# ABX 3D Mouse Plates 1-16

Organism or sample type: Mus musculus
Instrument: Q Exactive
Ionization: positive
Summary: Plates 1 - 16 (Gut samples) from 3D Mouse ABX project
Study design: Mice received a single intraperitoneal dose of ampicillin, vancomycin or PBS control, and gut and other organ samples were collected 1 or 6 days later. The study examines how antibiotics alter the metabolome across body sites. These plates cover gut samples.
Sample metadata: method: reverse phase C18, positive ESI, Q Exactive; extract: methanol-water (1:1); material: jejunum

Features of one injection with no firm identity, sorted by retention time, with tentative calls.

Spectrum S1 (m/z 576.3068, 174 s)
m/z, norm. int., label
70.0654, 454, C4H8N+
72.0810, 275, C4H10N+
86.0965, 999, C5H12N+
104.0528, 426, C4H10NS+
110.0714, 124, C5H8N3+
197.1282, 127, C10H17N2O2+
215.1391, 553, C10H19N2O3+
217.1369, 258, C10H21N2OS+
243.1338, 402, C11H19N2O4+
374.1743, 157, C16H28N3O5S+
-> Ion formula probably C25H46N5O8S+. (p = 0.75)

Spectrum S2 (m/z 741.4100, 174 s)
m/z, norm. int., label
70.0654, 999, C4H8N+
72.0810, 134, C4H10N+
86.0965, 403, C5H12N+
101.0708, 93, C4H9N2O+
169.0970, 88, C8H13N2O2+
183.1492, 145, C10H19N2O+
213.0871, 228, C9H13N2O4+
227.1017, 88, 
287.1350, 107, 
398.1669, 94, 
-> Ion formula probably C33H57N8O11+. This scan alone may not settle the call. (p = 0.59)

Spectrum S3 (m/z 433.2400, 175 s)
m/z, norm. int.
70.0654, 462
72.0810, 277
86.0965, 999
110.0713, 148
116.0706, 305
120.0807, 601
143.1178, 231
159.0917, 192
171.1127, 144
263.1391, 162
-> Formula candidates: C17H33N6O7+, score 0.25. Small ions: 171.1127 C8H15N2O2+, 159.0917 C10H11N2+, 143.1178 C7H15N2O+, 120.0807 C8H10N+, 116.0706 C5H10NO2+, 110.0713 C5H8N3+, 86.0965 C5H12N+, 72.0810 C4H10N+, 70.0654 C4H8N+. Commonly read as 159.0917 (tryptophan immonium), 120.0807 (phenylalanine immonium), 86.0965 (leucine or isoleucine immonium), though other structures fit.

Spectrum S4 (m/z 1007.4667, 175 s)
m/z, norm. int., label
70.0654, 830, C4H8N+
136.0755, 155, C8H10NO+
186.0875, 148, C7H12N3O3+
213.0869, 314, C9H13N2O4+
223.1077, 999, C11H15N2O3+
251.1025, 364, C12H15N2O4+
287.1338, 141, 
380.1455, 179, 
398.1671, 154, 
515.2458, 392, 
-> Ion formula probably C44H67N10O17+. Likely class: Polypeptides. (p = 0.69)

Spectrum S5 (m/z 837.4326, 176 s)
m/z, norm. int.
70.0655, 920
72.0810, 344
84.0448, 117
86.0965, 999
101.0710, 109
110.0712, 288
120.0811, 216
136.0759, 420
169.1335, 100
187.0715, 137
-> Small ions: 169.1335 C9H17N2O+, 136.0759 C8H10NO+, 120.0811 C8H10N+, 110.0712 C5H8N3+, 101.0710 C4H9N2O+, 86.0965 C5H12N+, 84.0448 C4H6NO+, 72.0810 C4H10N+, 70.0655 C4H8N+. Commonly read as 136.0759 (tyrosine immonium), 120.0811 (phenylalanine immonium), 110.0712 (histidine immonium), though other structures fit.

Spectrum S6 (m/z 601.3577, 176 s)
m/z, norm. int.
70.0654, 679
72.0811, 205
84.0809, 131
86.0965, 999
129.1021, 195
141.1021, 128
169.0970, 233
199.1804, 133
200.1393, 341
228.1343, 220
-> Small ions: 169.0970 C8H13N2O2+, 141.1021 C7H13N2O+, 86.0965 C5H12N+, 84.0809 C5H10N+, 72.0811 C4H10N+, 70.0654 C4H8N+. Commonly read as 86.0965 (leucine or isoleucine immonium), 70.0654 (proline immonium), though other structures fit.

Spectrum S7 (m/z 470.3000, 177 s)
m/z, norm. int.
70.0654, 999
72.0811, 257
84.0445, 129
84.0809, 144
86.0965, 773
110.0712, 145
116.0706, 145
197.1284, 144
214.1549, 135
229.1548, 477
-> Formula candidates: C27H40N3O4+, score 0.19. Small ions: 116.0706 C5H10NO2+, 110.0712 C5H8N3+, 86.0965 C5H12N+, 84.0809 C5H10N+, 84.0445 C4H6NO+, 72.0811 C4H10N+, 70.0654 C4H8N+. Commonly read as 86.0965 (leucine or isoleucine immonium), 70.0654 (proline immonium), though other structures fit.

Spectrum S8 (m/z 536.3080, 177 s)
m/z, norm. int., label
70.0654, 515, C4H8N+
72.0810, 288, C4H10N+
84.0445, 132, C4H6NO+
86.0965, 999, C5H12N+
110.0713, 142, C5H8N3+
120.0808, 842, C8H10N+
159.0767, 186, C6H11N2O3+
205.1178, 119, C8H17N2O4+
233.1649, 454, C14H21N2O+
261.1596, 306, C15H21N2O2+
-> Likely formula C26H41N5O7 ([M+H]+, ion C26H42N5O7+). (p = 0.88)

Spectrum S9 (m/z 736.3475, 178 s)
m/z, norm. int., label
70.0654, 606, C4H8N+
72.0811, 999, C4H10N+
86.0964, 598, C5H12N+
120.0808, 442, C8H10N+
201.1230, 148, C9H17N2O3+
214.1186, 250, C9H16N3O3+
230.0768, 181, C8H12N3O5+
295.1282, 108, C14H19N2O5+
329.1454, 676, 
414.2361, 111, 
-> Likely formula C33H49N7O12 ([M+H]+, ion C33H50N7O12+). (p = 0.72).
Structure candidates for C33H49N7O12 [M+H]+, most likely first: CCC(C)C(NC(=O)C(CC(=O)O)NC(=O)C(CC(N)=O)NC(=O)C(N)C(C)C)C(=O)NC(Cc1ccccc1)C(=O)NC(CCC(=O)O)C(=O)O (in silico) (0.10); other (0.90)

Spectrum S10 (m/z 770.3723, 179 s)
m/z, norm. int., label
70.0654, 999, C4H8N+
72.0809, 99, C4H10N+
86.0965, 257, C5H12N+
120.0808, 567, C8H10N+
171.1131, 175, C8H15N2O2+
191.1182, 114, C11H15N2O+
199.1078, 249, C9H15N2O3+
219.1133, 211, C12H15N2O2+
288.1335, 142, C15H18N3O3+
318.1656, 368, C13H24N3O6+
-> Ion formula probably C37H52N7O11+. Likely class: Carboxylic acids and derivatives. (p = 0.89)

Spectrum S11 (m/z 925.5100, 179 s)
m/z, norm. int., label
70.0654, 638, C4H8N+
72.0810, 402, C4H10N+
86.0965, 387, C5H12N+
129.1021, 187, 
147.0765, 318, C5H11N2O3+
212.1030, 999, C9H14N3O3+
260.1605, 177, C11H22N3O4+
297.1554, 217, 
325.1873, 253, 
471.2560, 448, 
-> Ion formula probably C40H77N8O12S2+. Another ion of the same compound would help confirm this. (p = 0.68)

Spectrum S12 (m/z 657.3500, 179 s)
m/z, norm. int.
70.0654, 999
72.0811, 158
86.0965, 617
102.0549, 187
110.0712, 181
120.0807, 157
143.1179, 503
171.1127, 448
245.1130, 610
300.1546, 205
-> Small ions: 171.1127 C8H15N2O2+, 143.1179 C7H15N2O+, 120.0807 C8H10N+, 110.0712 C5H8N3+, 102.0549 C4H8NO2+, 86.0965 C5H12N+, 72.0811 C4H10N+, 70.0654 C4H8N+. Commonly read as 120.0807 (phenylalanine immonium), 110.0712 (histidine immonium), 86.0965 (leucine or isoleucine immonium), though other structures fit.

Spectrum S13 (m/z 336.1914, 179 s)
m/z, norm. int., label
70.0654, 491, C4H8N+
84.0808, 137, C5H10N+
86.0965, 986, C5H12N+
120.0807, 798, C8H10N+
136.0758, 180, C8H10NO+
143.1179, 999, C7H15N2O+
166.0864, 390, C9H12NO2+
171.1128, 158, C8H15N2O2+
173.0920, 416, C7H13N2O3+
177.1023, 152, C10H13N2O+
-> [M+H]+ of C17H25N3O4; a weak lead is Gly-Leu-Phe, CC(C)CC(NC(=O)CN)C(=O)NC(Cc1ccccc1)C(=O)O or something close to it. (p = 0.52).
Structure candidates for C17H25N3O4 [M+H]+, most likely first: Gly-Ile-Phe, CCC(C)C(NC(=O)CN)C(=O)NC(Cc1ccccc1)C(=O)O (0.22); Gly-Leu-Phe, CC(C)CC(NC(=O)CN)C(=O)NC(Cc1ccccc1)C(=O)O (0.19); other (0.59)

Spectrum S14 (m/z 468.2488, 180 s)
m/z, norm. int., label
72.0810, 427, C4H10N+
86.0965, 413, C5H12N+
145.0283, 245, C9H5O2+
147.0440, 490, C9H7O2+
177.0546, 999, C10H9O3+
204.1019, 616, C12H14NO2+
234.1124, 455, C13H16NO3+
292.2014, 424, C16H26N3O2+
322.2120, 331, C17H28N3O3+
468.2473, 410, C26H34N3O5+ (precursor)
-> [M+H]+ of C26H33N3O5; a weak lead is COc1cc(C=CC(=O)NCCCNCCCCNC(=O)C=Cc2ccc(O)cc2)ccc1O or something close to it. (p = 0.52).
Structure candidates for C26H33N3O5 [M+H]+, most likely first: COc1cc(C=CC(=O)N(CCCCN)CCCNC(=O)C=Cc2ccc(O)cc2)ccc1O (0.18); COc1cc(C=CC(=O)NCCCN(CCCCN)C(=O)C=Cc2ccc(O)cc2)ccc1O (0.10); COc1cc(C=CC(=O)NCCCCNCCCNC(=O)C=Cc2ccc(O)cc2)ccc1O (0.04); COc1cc(C=CC(=O)NCCCNCCCCNC(=O)C=Cc2ccc(O)cc2)ccc1O (0.04); other (0.64)

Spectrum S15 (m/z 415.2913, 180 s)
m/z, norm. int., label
70.0654, 78, C4H8N+
72.0810, 243, C4H10N+
86.0964, 999, C5H12N+
143.1178, 315, C7H15N2O+
171.1127, 236, C8H15N2O2+
185.1647, 51, C10H21N2O+
199.1805, 42, C11H23N2O+
245.1857, 235, C12H25N2O3+
284.1964, 44, C14H26N3O3+
-> [M+H]+ of C20H38N4O5; a weak lead is CC(C)CC(NC(=O)C(CC(C)C)NC(=O)C(NC(=O)C(C)N)C(C)C)C(=O)O or something close to it. (p = 0.51)

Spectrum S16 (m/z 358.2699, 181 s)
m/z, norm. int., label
70.0654, 258, C4H8N+
72.0811, 72, C4H10N+
84.0809, 58, C5H10N+
86.0965, 999, C5H12N+
120.0807, 41, C8H10N+
129.1021, 62, 
199.1804, 285, C11H23N2O+
201.1235, 65, C9H17N2O3+
227.1756, 73, C12H23N2O2+
-> Likely formula C18H35N3O4 ([M+H]+, ion C18H36N3O4+). (p = 0.96).
Structure candidates for C18H35N3O4 [M+H]+, most likely first: Leu-leu-leu, CC(C)CC(N)C(=O)NC(CC(C)C)C(=O)NC(CC(C)C)C(=O)O (0.15); Ile-Ile-Ile, CCC(C)C(N)C(=O)NC(C(=O)NC(C(=O)O)C(C)CC)C(C)CC (0.04); other (0.81)

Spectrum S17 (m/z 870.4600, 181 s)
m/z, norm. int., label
70.0654, 999, C4H8N+
86.0965, 244, C5H12N+
101.0709, 114, C4H9N2O+
185.0923, 148, C8H13N2O3+
186.0871, 145, C7H12N3O3+
213.0870, 404, C9H13N2O4+
215.1395, 147, C10H19N2O3+
270.1075, 188, C11H16N3O5+
287.1347, 244, 
398.1667, 288, 
-> Likely formula C38H63N9O14 ([M+H]+, ion C38H64N9O14+). Likely class: Polypeptides. (p = 0.75)

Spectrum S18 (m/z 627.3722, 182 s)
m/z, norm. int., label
70.0654, 999, C4H8N+
72.0810, 178, C4H10N+
84.0809, 131, C5H10N+
86.0965, 506, C5H12N+
110.0713, 138, C5H8N3+
120.0806, 170, C8H10N+
129.1022, 120, 
173.1287, 101, C8H17N2O2+
183.1495, 147, C10H19N2O+
217.1183, 435, C9H17N2O4+
-> [M+H]+ of C29H50N6O9; a weak lead is CCC(C)C(NC(=O)C1CCCN1C(=O)C(NC(=O)C1CCCN1C(=O)C(NC(=O)C(N)CO)C(C)CC)C(C)O)C(=O)O or something close to it. (p = 0.52)

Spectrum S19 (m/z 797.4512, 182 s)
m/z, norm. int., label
70.0654, 661, C4H8N+
72.0810, 709, C4H10N+
86.0965, 416, C5H12N+
147.0763, 305, C5H11N2O3+
167.0815, 129, C8H11N2O2+
212.1029, 999, C9H14N3O3+
214.1185, 289, C9H16N3O3+
260.1602, 190, C11H22N3O4+
325.1868, 251, 
471.2561, 428, 
-> Likely formula C35H60N10O11 ([M+H]+, ion C35H61N10O11+). Likely class: Polypeptides. (p = 0.77)

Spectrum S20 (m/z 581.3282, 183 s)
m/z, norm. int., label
70.0654, 999, C4H8N+
72.0810, 249, C4H10N+
84.0445, 155, C4H6NO+
84.0808, 200, C5H10N+
86.0965, 979, C5H12N+
110.0713, 226, C5H8N3+
120.0807, 323, C8H10N+
129.1021, 215, 
355.1588, 247, C13H24N4NaO6+
581.3278, 330, C25H46N6NaO8+ (precursor)
-> Likely formula C25H46N6O8 ([M+Na]+, ion C25H46N6NaO8+). Another ion of the same compound would help confirm this. (p = 0.71)

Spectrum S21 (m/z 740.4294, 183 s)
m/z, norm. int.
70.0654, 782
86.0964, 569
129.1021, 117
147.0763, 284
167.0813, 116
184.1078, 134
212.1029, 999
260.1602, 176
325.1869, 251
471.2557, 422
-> Small ions: 167.0813 C8H11N2O2+, 147.0763 C5H11N2O3+, 86.0964 C5H12N+, 70.0654 C4H8N+. Commonly read as 86.0964 (leucine or isoleucine immonium), 70.0654 (proline immonium), though other structures fit.

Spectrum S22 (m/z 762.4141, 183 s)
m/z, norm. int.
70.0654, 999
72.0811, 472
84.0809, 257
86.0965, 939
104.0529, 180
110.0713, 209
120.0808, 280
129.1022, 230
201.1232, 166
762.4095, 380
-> Small ions: 120.0808 C8H10N+, 110.0713 C5H8N3+, 86.0965 C5H12N+, 84.0809 C5H10N+, 72.0811 C4H10N+, 70.0654 C4H8N+. Commonly read as 120.0808 (phenylalanine immonium), 110.0713 (histidine immonium), 86.0965 (leucine or isoleucine immonium), though other structures fit.

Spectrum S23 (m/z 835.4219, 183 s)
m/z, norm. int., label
70.0654, 540, C4H8N+
72.0809, 317, C4H10N+
74.0604, 232, C3H8NO+
86.0965, 430, C5H12N+
104.0528, 334, C4H10NS+
145.0970, 306, C6H13N2O2+
173.0924, 392, C7H13N2O3+
173.1283, 999, C8H17N2O2+
201.1233, 488, C9H17N2O3+
355.1975, 217, 
-> Ion formula probably C35H63N8O13S+. (p = 0.57).
Structure candidates for C35H62N8O13S [M+H]+, most likely first: CSCCC(NC(=O)C(C)NC(=O)C(NC(=O)C(NC(=O)C(N)C(C)O)C(C)C)C(C)O)C(=O)NC(CC(=O)O)C(=O)NC(C(=O)NC(C(=O)O)C(C)C)C(C)C (in silico) (0.13); other (0.87)

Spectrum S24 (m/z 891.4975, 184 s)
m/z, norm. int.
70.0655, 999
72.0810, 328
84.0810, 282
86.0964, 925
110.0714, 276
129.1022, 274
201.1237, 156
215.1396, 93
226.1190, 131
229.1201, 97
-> Small ions: 110.0714 C5H8N3+, 86.0964 C5H12N+, 84.0810 C5H10N+, 72.0810 C4H10N+, 70.0655 C4H8N+. Commonly read as 110.0714 (histidine immonium), 86.0964 (leucine or isoleucine immonium), 84.0810 (lysine or pipecolate immonium), though other structures fit.

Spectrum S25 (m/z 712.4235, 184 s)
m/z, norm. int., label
70.0654, 999, C4H8N+
86.0965, 458, C5H12N+
127.0865, 158, C6H11N2O+
155.0814, 857, C7H11N2O2+
203.1390, 89, C9H19N2O3+
256.1290, 134, C11H18N3O4+
284.1237, 848, C12H18N3O5+
369.2136, 106, C17H29N4O5+
397.2080, 255, 
486.2557, 540, C21H36N5O8+
-> Likely formula C33H57N7O10 ([M+H]+, ion C33H58N7O10+). (p = 0.86)

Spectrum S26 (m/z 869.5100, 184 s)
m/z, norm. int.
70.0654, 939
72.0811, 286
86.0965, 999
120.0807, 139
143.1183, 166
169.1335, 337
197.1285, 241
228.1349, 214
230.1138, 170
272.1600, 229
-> Small ions: 169.1335 C9H17N2O+, 143.1183 C7H15N2O+, 120.0807 C8H10N+, 86.0965 C5H12N+, 72.0811 C4H10N+, 70.0654 C4H8N+. Commonly read as 86.0965 (leucine or isoleucine immonium), 70.0654 (proline immonium), though other structures fit.

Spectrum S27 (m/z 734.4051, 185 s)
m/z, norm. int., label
70.0654, 832, C4H8N+
86.0965, 536, C5H12N+
110.0712, 335, C5H8N3+
120.0808, 180, C8H10N+
166.0613, 202, C7H8N3O2+
207.1242, 191, C10H15N4O+
235.1191, 999, C11H15N4O2+
421.2418, 202, 
504.2794, 240, 
734.4069, 448, C33H57N7NaO10+ (precursor)
-> Likely formula C33H57N7O10 ([M+Na]+, ion C33H57N7NaO10+). Another ion of the same compound would help confirm this. (p = 0.80)

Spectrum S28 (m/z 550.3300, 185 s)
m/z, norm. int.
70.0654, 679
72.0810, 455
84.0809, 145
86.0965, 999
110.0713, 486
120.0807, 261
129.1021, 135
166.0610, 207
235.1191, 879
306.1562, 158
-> Small ions: 120.0807 C8H10N+, 110.0713 C5H8N3+, 86.0965 C5H12N+, 84.0809 C5H10N+, 72.0810 C4H10N+, 70.0654 C4H8N+. Commonly read as 120.0807 (phenylalanine immonium), 110.0713 (histidine immonium), 86.0965 (leucine or isoleucine immonium), though other structures fit.

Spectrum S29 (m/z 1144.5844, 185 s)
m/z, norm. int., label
84.0446, 229, C4H6NO+
84.0808, 556, C5H10N+
86.0965, 690, C5H12N+
102.0549, 346, C4H8NO2+
129.1021, 999, 
209.0919, 260, C10H13N2O3+
213.0505, 261, C8H9N2O5+
226.1190, 358, C10H16N3O3+
230.0771, 760, C8H12N3O5+
359.1207, 354, 
-> Ion formula probably C48H82N13O19+. (p = 0.71)

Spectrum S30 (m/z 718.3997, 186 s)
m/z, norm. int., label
70.0654, 357, C4H8N+
86.0965, 999, C5H12N+
143.1178, 385, C7H15N2O+
171.1128, 256, C8H15N2O2+
187.1441, 313, C9H19N2O2+
201.1233, 187, C9H17N2O3+
215.1393, 203, C10H19N2O3+
254.1498, 257, C12H20N3O3+
272.1599, 177, C12H22N3O4+
330.1659, 137, 
-> Ion formula probably C31H56N7O12+. (p = 0.58)

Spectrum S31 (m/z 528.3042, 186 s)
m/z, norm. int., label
70.0654, 498, C4H8N+
72.0810, 261, C4H10N+
86.0965, 999, C5H12N+
110.0712, 128, C5H8N3+
120.0807, 126, C8H10N+
173.0920, 185, C7H13N2O3+
197.1284, 166, C10H17N2O2+
201.1232, 122, C9H17N2O3+
215.1390, 181, C10H19N2O3+
243.1336, 110, C11H19N2O4+
-> Likely formula C24H41N5O8 ([M+H]+, ion C24H42N5O8+). Likely class: Polypeptides. This scan alone may not settle the call. (p = 0.81)

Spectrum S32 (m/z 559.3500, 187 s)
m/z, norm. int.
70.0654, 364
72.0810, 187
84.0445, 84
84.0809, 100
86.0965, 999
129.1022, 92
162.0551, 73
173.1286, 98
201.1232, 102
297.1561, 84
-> Formula candidates: C28H52N2O7P+, score 0.20. Small ions: 173.1286 C8H17N2O2+, 86.0965 C5H12N+, 84.0809 C5H10N+, 84.0445 C4H6NO+, 72.0810 C4H10N+, 70.0654 C4H8N+. Commonly read as 86.0965 (leucine or isoleucine immonium), 70.0654 (proline immonium), though other structures fit.

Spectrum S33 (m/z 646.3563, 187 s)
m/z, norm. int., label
70.0654, 514, C4H8N+
72.0810, 239, C4H10N+
74.0603, 98, C3H8NO+
86.0965, 999, C5H12N+
87.0553, 99, C3H7N2O+
110.0713, 98, C5H8N3+
129.1023, 86, 
159.0916, 87, C10H11N2+
199.1805, 161, C11H23N2O+
216.0981, 147, C8H14N3O4+
-> Ion formula probably C31H48N7O8+. Another ion of the same compound would help confirm this. (p = 0.56)

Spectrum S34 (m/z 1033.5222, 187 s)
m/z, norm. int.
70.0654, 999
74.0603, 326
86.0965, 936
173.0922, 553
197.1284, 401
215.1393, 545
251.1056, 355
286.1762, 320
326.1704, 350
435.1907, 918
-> Small ions: 173.0922 C7H13N2O3+, 86.0965 C5H12N+, 74.0603 C3H8NO+, 70.0654 C4H8N+. Commonly read as 86.0965 (leucine or isoleucine immonium), 70.0654 (proline immonium), though other structures fit.
